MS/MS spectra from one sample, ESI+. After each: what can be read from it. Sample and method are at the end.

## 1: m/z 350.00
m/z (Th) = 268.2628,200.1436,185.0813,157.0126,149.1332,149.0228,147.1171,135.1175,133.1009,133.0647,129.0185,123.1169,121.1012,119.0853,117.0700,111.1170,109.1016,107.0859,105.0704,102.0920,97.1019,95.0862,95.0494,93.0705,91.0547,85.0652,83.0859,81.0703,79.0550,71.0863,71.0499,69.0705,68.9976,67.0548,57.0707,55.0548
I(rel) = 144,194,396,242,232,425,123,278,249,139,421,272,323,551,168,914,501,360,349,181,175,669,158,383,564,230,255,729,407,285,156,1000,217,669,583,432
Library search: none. Formula: undetermined. By mass alone: 147.1171 C11H15+, 129.0185 C5H5O4+, 123.1169 C9H15+, 119.0853 C9H11+, 117.0700 C9H9+, 111.1170 C8H15+, 109.1016 C8H13+, 107.0859 C8H11+, 105.0704 C8H9+, 95.0494 C6H7O+, 91.0547 C7H7+, 85.0652 C5H9O+, 83.0859 C6H11+, 81.0703 C6H9+. Possible markers: 91.0547 (benzyl or tropylium). Retention time: 654 s.

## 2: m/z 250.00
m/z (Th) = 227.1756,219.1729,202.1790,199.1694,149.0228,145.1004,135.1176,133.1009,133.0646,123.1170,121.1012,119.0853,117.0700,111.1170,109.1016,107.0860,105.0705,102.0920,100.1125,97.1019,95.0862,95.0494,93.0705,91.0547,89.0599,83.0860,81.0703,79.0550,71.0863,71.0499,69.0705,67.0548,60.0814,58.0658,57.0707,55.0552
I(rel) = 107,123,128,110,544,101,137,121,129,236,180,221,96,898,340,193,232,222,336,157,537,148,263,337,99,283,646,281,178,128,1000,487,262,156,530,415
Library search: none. Formula: undetermined. By mass alone: 95.0494 C6H7O+. Retention time: 656 s.

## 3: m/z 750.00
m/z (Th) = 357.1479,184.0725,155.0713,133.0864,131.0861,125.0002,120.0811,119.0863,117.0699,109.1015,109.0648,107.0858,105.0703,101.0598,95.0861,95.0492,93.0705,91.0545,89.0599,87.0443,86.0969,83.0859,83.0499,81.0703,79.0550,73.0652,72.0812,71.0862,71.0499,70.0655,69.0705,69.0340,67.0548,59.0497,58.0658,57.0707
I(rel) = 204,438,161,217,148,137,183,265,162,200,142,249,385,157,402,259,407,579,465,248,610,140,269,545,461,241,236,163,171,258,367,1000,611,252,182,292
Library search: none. Formula: undetermined. By mass alone: 120.0811 C8H10N+, 117.0699 C9H9+, 109.1015 C8H13+, 109.0648 C7H9O+, 107.0858 C8H11+, 105.0703 C8H9+, 101.0598 C5H9O2+, 95.0492 C6H7O+, 91.0545 C7H7+, 89.0599 C4H9O2+, 87.0443 C4H7O2+, 86.0969 C5H12N+, 83.0859 C6H11+, 81.0703 C6H9+, 73.0652 C4H9O+, 72.0812 C4H10N+, 70.0655 C4H8N+. Possible markers: 120.0811 (phenylalanine immonium), 91.0545 (benzyl or tropylium), 89.0599 (polyethylene glycol unit). Retention time: 655 s.

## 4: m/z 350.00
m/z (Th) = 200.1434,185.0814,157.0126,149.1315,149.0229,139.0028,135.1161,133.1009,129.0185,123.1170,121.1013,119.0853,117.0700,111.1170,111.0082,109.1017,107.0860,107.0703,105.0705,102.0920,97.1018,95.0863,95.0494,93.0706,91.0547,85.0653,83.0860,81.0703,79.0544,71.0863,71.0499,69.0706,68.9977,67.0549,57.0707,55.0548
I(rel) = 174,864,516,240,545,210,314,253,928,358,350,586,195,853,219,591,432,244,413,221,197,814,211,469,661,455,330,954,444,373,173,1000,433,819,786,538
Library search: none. Formula: undetermined. By mass alone: 129.0185 C5H5O4+, 123.1170 C9H15+, 119.0853 C9H11+, 117.0700 C9H9+, 111.1170 C8H15+, 111.0082 C5H3O3+, 109.1017 C8H13+, 107.0860 C8H11+, 107.0703 C4H11O3+, 95.0494 C6H7O+, 91.0547 C7H7+, 85.0653 C5H9O+, 83.0860 C6H11+, 81.0703 C6H9+, 79.0544 C6H7+. Possible markers: 91.0547 (benzyl or tropylium). Retention time: 655 s.

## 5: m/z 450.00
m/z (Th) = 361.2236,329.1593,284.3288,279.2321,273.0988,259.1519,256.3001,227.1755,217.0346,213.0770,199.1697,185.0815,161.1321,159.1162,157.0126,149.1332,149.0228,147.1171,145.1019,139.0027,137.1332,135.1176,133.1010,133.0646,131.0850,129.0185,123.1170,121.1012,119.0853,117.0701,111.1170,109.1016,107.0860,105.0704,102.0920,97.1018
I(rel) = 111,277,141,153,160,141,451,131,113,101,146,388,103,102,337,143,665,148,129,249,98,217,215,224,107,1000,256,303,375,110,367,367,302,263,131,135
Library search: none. Formula: undetermined. By mass alone: 147.1171 C11H15+, 133.0646 C9H9O+, 129.0185 C5H5O4+, 123.1170 C9H15+, 119.0853 C9H11+, 117.0701 C9H9+, 111.1170 C8H15+, 109.1016 C8H13+, 107.0860 C8H11+, 105.0704 C8H9+. Retention time: 656 s.

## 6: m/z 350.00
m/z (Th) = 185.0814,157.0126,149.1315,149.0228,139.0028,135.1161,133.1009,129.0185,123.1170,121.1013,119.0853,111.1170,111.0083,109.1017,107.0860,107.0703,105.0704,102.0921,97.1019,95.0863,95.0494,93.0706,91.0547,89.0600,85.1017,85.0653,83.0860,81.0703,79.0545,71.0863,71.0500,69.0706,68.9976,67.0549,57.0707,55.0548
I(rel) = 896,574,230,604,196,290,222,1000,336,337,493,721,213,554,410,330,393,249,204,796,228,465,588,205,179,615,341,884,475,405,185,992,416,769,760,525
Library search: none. Formula: undetermined. By mass alone: 129.0185 C5H5O4+, 123.1170 C9H15+, 119.0853 C9H11+, 111.1170 C8H15+, 109.1017 C8H13+, 107.0860 C8H11+, 107.0703 C4H11O3+, 95.0494 C6H7O+, 91.0547 C7H7+, 89.0600 C4H9O2+, 85.0653 C5H9O+, 83.0860 C6H11+, 81.0703 C6H9+, 79.0545 C6H7+. Possible markers: 91.0547 (benzyl or tropylium), 89.0600 (polyethylene glycol unit). Retention time: 656 s.

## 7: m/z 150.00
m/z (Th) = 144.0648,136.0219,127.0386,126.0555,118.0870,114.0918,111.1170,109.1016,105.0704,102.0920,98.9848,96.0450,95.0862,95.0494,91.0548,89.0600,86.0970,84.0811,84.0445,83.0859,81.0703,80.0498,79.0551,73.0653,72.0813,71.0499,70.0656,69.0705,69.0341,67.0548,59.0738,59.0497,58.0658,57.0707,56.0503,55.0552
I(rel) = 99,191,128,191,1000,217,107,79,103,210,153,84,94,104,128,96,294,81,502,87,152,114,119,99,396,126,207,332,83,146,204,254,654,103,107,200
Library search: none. Formula: undetermined. Retention time: 654 s.

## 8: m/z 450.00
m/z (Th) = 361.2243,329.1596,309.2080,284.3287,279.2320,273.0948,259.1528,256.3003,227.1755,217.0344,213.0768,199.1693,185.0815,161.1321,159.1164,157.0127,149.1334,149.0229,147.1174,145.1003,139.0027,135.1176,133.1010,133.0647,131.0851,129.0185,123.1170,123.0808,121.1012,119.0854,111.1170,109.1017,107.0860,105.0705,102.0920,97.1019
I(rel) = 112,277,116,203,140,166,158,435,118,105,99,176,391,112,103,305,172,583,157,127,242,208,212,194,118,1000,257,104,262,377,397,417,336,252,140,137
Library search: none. Formula: undetermined. By mass alone: 147.1174 C11H15+, 129.0185 C5H5O4+, 123.1170 C9H15+, 119.0854 C9H11+, 111.1170 C8H15+, 109.1017 C8H13+, 107.0860 C8H11+. Retention time: 655 s.

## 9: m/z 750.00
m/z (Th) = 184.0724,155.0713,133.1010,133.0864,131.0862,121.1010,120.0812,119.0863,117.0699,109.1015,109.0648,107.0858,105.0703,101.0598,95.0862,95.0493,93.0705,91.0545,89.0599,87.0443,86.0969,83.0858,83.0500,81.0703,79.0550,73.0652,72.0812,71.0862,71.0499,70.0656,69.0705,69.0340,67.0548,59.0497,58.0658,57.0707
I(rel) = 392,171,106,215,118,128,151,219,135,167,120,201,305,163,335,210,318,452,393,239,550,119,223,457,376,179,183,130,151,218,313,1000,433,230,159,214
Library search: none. Formula: undetermined. By mass alone: 120.0812 C8H10N+, 117.0699 C9H9+, 109.1015 C8H13+, 109.0648 C7H9O+, 107.0858 C8H11+, 105.0703 C8H9+, 101.0598 C5H9O2+, 95.0493 C6H7O+, 91.0545 C7H7+, 89.0599 C4H9O2+, 87.0443 C4H7O2+, 86.0969 C5H12N+, 83.0858 C6H11+, 81.0703 C6H9+, 73.0652 C4H9O+, 72.0812 C4H10N+, 70.0656 C4H8N+. Possible markers: 120.0812 (phenylalanine immonium), 91.0545 (benzyl or tropylium), 89.0599 (polyethylene glycol unit). Retention time: 654 s.

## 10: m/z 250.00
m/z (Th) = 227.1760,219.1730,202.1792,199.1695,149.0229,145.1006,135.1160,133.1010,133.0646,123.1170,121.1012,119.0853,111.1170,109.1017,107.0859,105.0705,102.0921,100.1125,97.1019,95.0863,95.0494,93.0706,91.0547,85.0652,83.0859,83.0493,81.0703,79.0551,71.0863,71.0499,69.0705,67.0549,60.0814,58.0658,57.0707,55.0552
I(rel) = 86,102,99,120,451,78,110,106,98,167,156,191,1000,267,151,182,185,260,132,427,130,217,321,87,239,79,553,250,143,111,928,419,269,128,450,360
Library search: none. Formula: undetermined. By mass alone: 95.0494 C6H7O+, 83.0493 C5H7O+. Retention time: 655 s.

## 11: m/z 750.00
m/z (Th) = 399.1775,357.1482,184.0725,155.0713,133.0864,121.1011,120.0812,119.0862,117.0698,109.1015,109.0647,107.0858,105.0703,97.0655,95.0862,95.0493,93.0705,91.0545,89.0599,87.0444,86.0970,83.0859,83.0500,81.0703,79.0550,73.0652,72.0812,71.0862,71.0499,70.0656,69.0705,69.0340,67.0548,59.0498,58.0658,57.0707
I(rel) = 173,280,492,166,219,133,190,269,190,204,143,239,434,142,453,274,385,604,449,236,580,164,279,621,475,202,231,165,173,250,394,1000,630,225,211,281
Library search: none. Formula: undetermined. By mass alone: 120.0812 C8H10N+, 117.0698 C9H9+, 109.1015 C8H13+, 109.0647 C7H9O+, 107.0858 C8H11+, 105.0703 C8H9+, 95.0493 C6H7O+, 91.0545 C7H7+, 89.0599 C4H9O2+, 87.0444 C4H7O2+, 86.0970 C5H12N+, 83.0859 C6H11+, 81.0703 C6H9+, 73.0652 C4H9O+, 72.0812 C4H10N+, 70.0656 C4H8N+. Possible markers: 120.0812 (phenylalanine immonium), 91.0545 (benzyl or tropylium), 89.0599 (polyethylene glycol unit). Retention time: 655 s.

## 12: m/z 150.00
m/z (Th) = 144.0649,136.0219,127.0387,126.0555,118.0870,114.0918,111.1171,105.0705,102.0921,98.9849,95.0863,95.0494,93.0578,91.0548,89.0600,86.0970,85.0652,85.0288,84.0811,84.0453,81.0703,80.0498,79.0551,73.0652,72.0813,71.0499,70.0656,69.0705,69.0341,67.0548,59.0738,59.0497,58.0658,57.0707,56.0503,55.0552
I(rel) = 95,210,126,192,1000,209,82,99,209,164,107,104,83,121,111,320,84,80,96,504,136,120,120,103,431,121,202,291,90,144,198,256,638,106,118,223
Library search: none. Formula: undetermined. By mass alone: 85.0288 C4H5O2+. Retention time: 655 s.

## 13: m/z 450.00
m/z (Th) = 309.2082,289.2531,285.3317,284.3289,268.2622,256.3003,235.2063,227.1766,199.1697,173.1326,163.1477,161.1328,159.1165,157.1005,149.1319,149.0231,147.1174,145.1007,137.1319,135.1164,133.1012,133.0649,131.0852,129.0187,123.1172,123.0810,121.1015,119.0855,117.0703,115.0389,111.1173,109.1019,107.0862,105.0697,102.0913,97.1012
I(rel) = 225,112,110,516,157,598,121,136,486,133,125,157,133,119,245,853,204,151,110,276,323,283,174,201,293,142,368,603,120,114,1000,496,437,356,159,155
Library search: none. Formula: undetermined. By mass alone: 173.1326 C13H17+, 161.1328 C12H17+, 159.1165 C12H15+, 147.1174 C11H15+, 129.0187 C5H5O4+, 123.1172 C9H15+, 119.0855 C9H11+, 117.0703 C9H9+, 115.0389 C5H7O3+, 111.1173 C8H15+, 105.0697 C8H9+, 102.0913 C5H12NO+, 97.1012 C7H13+. Retention time: 654 s.

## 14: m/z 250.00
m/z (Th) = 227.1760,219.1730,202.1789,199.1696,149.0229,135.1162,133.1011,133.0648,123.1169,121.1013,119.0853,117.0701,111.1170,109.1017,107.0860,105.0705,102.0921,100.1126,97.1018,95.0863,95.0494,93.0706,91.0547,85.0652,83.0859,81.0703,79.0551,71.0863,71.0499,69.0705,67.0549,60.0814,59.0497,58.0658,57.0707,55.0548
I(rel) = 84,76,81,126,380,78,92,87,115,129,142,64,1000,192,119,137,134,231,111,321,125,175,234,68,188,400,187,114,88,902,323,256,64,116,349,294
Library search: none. Formula: undetermined. By mass alone: 95.0494 C6H7O+. Retention time: 654 s.

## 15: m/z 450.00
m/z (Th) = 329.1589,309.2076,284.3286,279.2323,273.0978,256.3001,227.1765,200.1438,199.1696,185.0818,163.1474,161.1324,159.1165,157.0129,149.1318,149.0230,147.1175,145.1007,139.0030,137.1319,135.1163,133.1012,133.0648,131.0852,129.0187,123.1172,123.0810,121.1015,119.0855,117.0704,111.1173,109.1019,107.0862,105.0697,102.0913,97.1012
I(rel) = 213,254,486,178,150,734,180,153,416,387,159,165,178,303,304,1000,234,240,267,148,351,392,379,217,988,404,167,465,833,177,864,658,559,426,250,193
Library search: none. Formula: undetermined. By mass alone: 161.1324 C12H17+, 159.1165 C12H15+, 129.0187 C5H5O4+, 123.1172 C9H15+, 119.0855 C9H11+, 117.0704 C9H9+, 111.1173 C8H15+, 105.0697 C8H9+, 102.0913 C5H12NO+, 97.1012 C7H13+. Retention time: 654 s.

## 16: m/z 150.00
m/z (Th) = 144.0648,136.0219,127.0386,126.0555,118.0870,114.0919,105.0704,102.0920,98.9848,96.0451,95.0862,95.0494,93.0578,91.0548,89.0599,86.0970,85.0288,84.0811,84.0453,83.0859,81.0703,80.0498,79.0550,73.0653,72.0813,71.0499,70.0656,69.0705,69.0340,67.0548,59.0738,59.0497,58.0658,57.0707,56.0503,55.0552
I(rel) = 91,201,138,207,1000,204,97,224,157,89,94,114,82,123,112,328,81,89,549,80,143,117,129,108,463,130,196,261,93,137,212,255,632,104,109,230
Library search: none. Formula: undetermined. By mass alone: 85.0288 C4H5O2+. Retention time: 656 s.

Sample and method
Species named by the depositors: Water
Material: drinking water passive sampler extract
Method: in-house method, reversed-phase LC-HRMS
Accession: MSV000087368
